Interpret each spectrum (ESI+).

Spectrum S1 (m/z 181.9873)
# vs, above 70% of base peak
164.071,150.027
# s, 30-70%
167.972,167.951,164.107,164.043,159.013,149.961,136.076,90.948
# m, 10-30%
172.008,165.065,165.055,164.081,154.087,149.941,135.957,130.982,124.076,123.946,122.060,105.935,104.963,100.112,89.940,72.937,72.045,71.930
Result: Probably not a sample metabolite as such: iron adduct ion, FeC3H10O5+. A better scan would help confirm this. Confidence 0.85. RT = 2.4 min

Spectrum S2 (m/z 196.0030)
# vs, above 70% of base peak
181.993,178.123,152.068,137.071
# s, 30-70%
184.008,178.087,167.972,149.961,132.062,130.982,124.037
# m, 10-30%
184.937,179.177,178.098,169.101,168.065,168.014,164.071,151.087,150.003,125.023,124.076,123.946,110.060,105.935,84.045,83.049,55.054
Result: Probably not a sample metabolite as such: iron adduct ion, FeC4H12O5+. A better scan would help confirm this. Confidence 0.95. RT = 2.4 min

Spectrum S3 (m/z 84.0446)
# vs, above 70% of base peak
84.045 [precursor]
# s, 30-70%
56.050 [C3H6N+ loss of CO]
# w, below 10%
53.002 [C3HO+ loss of CH5N]
Result: Tentative composition C4H6NO+. Confidence 0.83. RT = 2.4 min

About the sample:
Instrument: Q Exactive HF
Setting: river, Luxembourg monitoring
Method: LC-HRMS Q Exactive HF, positive mode
Extract: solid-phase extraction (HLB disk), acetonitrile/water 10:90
Material: river surface water
Data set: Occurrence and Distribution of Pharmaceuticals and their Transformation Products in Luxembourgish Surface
